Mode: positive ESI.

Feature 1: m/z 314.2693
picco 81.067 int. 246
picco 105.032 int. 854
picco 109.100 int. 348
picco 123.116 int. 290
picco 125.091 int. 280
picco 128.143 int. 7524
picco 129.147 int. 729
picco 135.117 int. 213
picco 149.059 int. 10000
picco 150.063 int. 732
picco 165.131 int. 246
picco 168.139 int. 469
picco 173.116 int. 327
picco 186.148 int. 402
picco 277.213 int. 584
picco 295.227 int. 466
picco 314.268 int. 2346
Composition C18H36NO3+; not identified further. This scan alone may not settle the call. RT 4.1 min.

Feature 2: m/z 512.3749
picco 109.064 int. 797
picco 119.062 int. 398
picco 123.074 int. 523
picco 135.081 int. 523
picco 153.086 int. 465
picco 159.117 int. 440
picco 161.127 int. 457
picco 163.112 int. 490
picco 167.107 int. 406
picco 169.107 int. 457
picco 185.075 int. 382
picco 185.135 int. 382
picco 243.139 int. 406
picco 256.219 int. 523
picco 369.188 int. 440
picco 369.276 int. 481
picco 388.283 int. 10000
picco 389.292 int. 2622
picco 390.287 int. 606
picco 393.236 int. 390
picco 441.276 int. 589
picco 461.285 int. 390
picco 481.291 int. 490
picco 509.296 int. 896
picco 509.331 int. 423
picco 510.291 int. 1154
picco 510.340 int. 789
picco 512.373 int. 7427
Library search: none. Formula candidates: C32H50NO4+, score 0.10. Small ions: 109.064 C7H9O+. RT 4.1 min.

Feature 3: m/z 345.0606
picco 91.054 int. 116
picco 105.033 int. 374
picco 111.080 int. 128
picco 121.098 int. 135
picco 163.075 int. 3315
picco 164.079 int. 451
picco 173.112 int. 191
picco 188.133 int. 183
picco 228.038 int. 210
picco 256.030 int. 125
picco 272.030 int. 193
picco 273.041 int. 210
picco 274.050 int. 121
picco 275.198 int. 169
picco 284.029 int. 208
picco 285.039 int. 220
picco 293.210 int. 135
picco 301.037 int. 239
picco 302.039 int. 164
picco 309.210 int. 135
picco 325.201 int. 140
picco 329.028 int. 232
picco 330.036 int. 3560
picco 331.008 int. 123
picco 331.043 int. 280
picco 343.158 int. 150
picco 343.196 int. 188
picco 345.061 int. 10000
Tentative composition C17H13O8+. Confidence 0.54. RT 4.1 min.
Peak formulas, by exact mass: 345.061: C17H13O8+ (precursor); 331.043: C16H11O8+ loss of CH2; 330.036: C16H10O8+•; 329.028: C16H9O8+ loss of CH4; 285.039: C15H9O6+ loss of C2H4O2; 105.033: C7H5O+
Candidates for C17H12O8 [M+H]+, with the chance of each: COc1cc2c(=O)oc3c(OC)c(O)cc4c(=O)oc(c1OC)c2c34, p=0.06; 5,3',4'-Trihydroxy-3-methoxy-6,7-methylenedioxyflavone, COc1c(-c2ccc(O)c(O)c2)oc2cc3c(c(O)c2c1=O)OCO3, p=0.05; COc1c(-c2cc(O)c3c(c2)OCO3)oc2cc(O)cc(O)c2c1=O (in silico), p=0.03; COc1c(O)cc2oc(-c3ccc4c(c3)OCO4)c(O)c(=O)c2c1O (in silico), p=0.03; none of these, p=0.83

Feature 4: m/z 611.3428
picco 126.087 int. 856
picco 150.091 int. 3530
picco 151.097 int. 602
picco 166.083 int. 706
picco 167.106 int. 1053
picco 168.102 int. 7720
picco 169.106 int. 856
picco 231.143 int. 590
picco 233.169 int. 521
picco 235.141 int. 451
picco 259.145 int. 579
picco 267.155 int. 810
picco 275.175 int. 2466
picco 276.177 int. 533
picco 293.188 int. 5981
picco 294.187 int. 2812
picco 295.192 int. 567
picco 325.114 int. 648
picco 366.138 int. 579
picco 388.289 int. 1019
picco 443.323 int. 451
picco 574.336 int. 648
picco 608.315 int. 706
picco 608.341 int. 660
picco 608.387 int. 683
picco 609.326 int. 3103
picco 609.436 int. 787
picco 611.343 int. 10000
C33H47N4O7+; most likely C33H46N4O7 as [M+H]+. No structure assigned. Confidence 0.77. RT 4.1 min.
Peak formulas, by exact mass: 611.343: C33H47N4O7+ (precursor); 325.114: C13H17N4O6+; 275.175: C16H23N2O2+; 168.102: C9H14NO2+; 167.106: C10H15O2+; 150.091: C9H12NO+

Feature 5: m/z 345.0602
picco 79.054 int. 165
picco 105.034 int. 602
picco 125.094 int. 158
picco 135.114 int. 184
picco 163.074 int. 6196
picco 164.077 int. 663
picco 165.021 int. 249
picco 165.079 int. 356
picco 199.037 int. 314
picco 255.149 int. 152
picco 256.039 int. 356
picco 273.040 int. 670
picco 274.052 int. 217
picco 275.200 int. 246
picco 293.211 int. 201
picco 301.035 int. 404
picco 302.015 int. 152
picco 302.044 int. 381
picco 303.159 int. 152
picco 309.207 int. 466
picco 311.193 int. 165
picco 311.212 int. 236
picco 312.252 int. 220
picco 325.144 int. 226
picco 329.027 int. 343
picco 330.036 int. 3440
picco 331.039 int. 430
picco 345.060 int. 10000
Tentative composition C17H13O8+. RT 4.1 min.

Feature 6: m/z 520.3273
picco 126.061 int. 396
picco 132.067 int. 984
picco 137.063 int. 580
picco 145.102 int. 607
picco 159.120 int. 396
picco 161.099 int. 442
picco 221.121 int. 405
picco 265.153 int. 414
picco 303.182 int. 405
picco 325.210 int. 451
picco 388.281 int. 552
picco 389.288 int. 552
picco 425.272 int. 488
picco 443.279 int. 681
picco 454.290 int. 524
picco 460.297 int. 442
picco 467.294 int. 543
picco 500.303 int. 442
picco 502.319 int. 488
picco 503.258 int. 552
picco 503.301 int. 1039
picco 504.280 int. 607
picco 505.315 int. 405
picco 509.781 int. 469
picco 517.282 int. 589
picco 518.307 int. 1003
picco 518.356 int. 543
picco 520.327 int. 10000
Tentative composition C29H46NO7+. RT 4.1 min.

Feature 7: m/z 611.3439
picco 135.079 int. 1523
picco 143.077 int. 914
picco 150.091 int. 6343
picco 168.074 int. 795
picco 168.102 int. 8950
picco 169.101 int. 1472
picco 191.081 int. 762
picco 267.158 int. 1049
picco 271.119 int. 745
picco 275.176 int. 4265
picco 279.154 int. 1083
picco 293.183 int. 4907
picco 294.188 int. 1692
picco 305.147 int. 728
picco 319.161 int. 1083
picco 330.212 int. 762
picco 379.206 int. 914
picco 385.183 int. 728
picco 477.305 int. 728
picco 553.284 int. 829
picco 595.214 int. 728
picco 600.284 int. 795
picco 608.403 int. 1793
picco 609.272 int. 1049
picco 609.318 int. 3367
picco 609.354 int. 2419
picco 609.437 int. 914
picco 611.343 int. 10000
C33H47N4O7+; most likely C33H46N4O7 as [M+H]+. No structure assigned. This scan alone may not settle the call. Confidence 0.77. RT 4.1 min.
Peak formulas, by exact mass: 611.343: C33H47N4O7+ (precursor); 477.305: C25H41N4O5+; 279.154: C11H23N2O6+; 267.158: C15H23O4+; 191.081: C10H11N2O2+; 169.101: C13H13+; 168.102: C9H14NO2+; 150.091: C9H12NO+; 135.079: C9H11O+

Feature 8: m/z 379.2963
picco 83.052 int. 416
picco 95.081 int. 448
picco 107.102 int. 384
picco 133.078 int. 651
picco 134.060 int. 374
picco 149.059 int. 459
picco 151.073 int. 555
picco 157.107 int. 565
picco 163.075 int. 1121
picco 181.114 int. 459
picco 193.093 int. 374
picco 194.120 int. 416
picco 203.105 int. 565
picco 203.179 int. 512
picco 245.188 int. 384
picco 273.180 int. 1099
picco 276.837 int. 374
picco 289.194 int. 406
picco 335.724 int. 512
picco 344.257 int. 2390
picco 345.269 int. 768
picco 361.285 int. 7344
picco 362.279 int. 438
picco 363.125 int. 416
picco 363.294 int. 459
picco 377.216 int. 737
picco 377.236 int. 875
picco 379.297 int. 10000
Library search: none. Formula candidates: C22H39N2O3+, score 0.70. If right, neutral C22H38N2O3, [M+H]+. If C22H39N2O3+: assigned ions: 361.285 C22H37N2O2+, 344.257 C22H34NO2+, 203.179 C15H23+, 163.075 C10H11O2+, 149.059 C9H9O2+, 134.060 C8H8NO+. Neutral losses: H2O to 361.285, H2O + NH3 to 344.257. RT 4.1 min.

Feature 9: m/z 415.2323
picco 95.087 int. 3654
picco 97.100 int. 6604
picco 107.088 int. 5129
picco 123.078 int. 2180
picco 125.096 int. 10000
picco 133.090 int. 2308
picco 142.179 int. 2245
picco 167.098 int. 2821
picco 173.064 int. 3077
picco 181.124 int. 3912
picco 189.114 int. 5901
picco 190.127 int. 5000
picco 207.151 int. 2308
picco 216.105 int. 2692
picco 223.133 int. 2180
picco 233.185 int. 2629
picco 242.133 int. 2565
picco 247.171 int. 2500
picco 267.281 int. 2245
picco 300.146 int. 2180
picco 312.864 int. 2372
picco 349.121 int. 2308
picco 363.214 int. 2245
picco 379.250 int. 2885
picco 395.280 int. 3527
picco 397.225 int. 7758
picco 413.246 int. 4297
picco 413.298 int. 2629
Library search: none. Formula: undetermined. Small ions: 125.096 C8H13O+, 97.100 C7H13+. RT 4.2 min.

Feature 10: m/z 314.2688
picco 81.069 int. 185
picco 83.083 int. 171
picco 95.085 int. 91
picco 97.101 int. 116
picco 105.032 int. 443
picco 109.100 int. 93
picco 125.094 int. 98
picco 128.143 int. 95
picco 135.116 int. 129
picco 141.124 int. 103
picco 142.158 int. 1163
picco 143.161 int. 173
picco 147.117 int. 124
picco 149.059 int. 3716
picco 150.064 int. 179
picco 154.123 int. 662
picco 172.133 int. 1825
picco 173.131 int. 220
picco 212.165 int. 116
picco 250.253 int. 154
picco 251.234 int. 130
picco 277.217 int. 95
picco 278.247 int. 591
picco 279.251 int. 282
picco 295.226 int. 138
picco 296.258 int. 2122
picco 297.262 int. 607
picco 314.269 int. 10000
Composition C18H36NO3+; not identified further. Confidence 0.99. RT 4.2 min.
Peak formulas, by exact mass: 314.269: C18H36NO3+ (precursor); 296.258: C18H34NO2+ loss of H2O; 278.247: C18H32NO+ loss of 2 H2O; 172.133: C9H18NO2+; 154.123: C9H16NO+; 142.158: C9H20N+; 105.032: C7H5O+; 81.069: C6H9+

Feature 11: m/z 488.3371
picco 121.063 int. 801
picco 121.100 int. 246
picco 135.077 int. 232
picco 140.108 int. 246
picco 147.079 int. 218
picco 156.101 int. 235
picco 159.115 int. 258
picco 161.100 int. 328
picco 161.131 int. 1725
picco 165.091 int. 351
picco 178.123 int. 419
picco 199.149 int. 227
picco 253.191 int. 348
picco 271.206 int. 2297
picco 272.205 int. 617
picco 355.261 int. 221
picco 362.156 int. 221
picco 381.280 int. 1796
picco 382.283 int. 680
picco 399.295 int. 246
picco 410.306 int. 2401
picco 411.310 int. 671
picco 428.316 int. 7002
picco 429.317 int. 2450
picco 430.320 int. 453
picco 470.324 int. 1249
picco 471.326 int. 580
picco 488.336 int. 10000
Composition C29H46NO5+; not identified further. This scan alone may not settle the call. Confidence 0.95. RT 4.2 min.
Peak formulas, by exact mass: 488.336: C29H46NO5+ (precursor); 470.324: C29H44NO4+ loss of H2O; 428.316: C27H42NO3+ loss of C2H4O2; 178.123: C11H16NO+; 165.091: C10H13O2+; 161.131: C12H17+

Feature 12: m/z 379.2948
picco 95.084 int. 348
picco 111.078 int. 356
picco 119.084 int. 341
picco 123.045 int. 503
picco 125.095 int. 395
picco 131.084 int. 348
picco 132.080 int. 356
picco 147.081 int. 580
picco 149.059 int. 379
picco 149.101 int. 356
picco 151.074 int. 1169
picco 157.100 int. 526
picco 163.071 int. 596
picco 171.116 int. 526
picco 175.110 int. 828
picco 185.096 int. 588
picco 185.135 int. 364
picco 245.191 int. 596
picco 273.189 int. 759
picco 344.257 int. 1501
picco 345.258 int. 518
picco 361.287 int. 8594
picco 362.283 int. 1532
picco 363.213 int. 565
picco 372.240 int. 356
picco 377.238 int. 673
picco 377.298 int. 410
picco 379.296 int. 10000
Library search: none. Formula: undetermined. Neutral losses: H2O + NH3 to 344.257. Small ions: 171.116 C13H15+. RT 4.2 min.

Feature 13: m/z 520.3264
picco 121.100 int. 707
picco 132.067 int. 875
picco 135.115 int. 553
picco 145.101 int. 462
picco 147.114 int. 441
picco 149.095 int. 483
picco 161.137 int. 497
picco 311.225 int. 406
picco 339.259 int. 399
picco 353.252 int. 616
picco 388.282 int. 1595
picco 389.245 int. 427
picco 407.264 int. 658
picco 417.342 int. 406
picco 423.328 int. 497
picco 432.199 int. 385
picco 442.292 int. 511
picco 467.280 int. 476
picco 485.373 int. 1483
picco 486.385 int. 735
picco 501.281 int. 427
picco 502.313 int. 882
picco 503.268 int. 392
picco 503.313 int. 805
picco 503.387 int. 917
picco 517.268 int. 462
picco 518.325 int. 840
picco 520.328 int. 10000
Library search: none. Formula: undetermined. Neutral losses: H2O to 502.313, C5H8O4 to 388.282. Small ions: 149.095 C10H13O+, 145.101 C11H13+. RT 4.2 min.

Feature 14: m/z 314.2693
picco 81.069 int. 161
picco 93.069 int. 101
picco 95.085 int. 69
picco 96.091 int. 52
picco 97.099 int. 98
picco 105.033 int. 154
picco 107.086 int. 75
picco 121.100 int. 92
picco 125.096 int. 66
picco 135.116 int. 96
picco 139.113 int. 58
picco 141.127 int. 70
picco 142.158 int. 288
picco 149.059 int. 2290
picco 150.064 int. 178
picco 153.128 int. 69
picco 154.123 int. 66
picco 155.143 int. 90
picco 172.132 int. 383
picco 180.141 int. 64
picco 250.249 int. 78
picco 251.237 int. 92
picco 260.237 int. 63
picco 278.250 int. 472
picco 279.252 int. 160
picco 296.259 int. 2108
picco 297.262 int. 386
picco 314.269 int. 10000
Composition C18H36NO3+; not identified further. RT 4.2 min.

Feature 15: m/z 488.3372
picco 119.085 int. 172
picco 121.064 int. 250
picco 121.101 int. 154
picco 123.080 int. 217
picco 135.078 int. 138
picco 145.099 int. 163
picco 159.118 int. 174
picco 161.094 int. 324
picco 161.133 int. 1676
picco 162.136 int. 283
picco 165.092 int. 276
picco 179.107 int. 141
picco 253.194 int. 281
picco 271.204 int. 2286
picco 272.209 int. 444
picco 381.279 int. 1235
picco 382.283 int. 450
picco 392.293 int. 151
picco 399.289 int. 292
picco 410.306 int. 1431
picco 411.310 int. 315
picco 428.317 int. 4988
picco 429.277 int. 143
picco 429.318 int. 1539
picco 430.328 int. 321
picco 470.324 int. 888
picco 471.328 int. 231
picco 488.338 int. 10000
C29H46NO5+; most likely C29H45NO5 as [M+H]+. No structure assigned. RT 4.2 min.

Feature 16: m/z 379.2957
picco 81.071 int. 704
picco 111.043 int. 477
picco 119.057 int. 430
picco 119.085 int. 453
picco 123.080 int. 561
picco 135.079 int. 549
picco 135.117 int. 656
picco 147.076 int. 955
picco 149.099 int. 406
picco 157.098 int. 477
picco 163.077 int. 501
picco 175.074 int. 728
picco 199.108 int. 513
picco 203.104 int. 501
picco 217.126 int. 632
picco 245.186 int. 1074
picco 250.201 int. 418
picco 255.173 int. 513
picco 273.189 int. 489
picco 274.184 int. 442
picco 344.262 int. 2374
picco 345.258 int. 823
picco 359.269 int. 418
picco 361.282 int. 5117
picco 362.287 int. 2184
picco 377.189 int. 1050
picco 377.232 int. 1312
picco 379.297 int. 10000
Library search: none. Formula: undetermined. Small ions: 147.076 C5H11N2O3+, 135.117 C10H15+, 123.080 C8H11O+, 119.085 C9H11+. RT 4.2 min.

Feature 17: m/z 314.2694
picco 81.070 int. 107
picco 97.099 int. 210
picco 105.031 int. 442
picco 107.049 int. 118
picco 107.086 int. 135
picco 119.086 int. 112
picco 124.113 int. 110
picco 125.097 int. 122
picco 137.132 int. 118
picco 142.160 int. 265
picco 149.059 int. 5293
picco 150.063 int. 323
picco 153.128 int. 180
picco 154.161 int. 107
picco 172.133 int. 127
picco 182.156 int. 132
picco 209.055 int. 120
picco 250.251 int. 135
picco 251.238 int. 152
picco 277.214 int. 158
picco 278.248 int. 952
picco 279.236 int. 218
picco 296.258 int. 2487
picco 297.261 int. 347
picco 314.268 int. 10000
Composition C18H36NO3+; not identified further. RT 4.2 min.

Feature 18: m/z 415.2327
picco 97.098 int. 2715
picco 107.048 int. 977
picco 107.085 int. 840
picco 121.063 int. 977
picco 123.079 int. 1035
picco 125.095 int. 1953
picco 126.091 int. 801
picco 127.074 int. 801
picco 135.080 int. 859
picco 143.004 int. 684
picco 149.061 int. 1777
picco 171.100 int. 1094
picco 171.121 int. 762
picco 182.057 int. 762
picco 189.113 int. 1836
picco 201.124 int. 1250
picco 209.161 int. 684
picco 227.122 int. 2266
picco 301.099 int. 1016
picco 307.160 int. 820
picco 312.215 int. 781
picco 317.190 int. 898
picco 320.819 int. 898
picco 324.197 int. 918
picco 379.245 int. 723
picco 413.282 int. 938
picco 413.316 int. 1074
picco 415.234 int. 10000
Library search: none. Formula: undetermined. Small ions: 135.080 C9H11O+, 126.091 C7H12NO+, 125.095 C8H13O+, 107.085 C8H11+. RT 4.2 min.

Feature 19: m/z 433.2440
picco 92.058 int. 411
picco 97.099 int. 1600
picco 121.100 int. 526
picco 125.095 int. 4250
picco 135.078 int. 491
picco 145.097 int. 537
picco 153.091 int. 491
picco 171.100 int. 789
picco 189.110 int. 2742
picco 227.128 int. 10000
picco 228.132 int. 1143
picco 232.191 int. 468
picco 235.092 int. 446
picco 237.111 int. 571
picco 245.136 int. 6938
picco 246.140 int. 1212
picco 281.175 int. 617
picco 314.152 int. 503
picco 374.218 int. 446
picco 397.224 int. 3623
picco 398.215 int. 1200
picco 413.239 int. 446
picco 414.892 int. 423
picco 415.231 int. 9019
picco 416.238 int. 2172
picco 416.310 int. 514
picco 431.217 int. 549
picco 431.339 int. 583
Tentative composition C21H37O9+. This scan alone may not settle the call. RT 4.2 min.

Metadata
Species: Homo sapiens
Instrument: maXis
Study design: Stool samples from people who do or do not consume fermented foods were analysed by untargeted LC-MS/MS to find metabolites linked to fermented food consumption. Samples come from a 4-week longitudinal cohort.
Material: feces
Dataset: Danone fermentation study
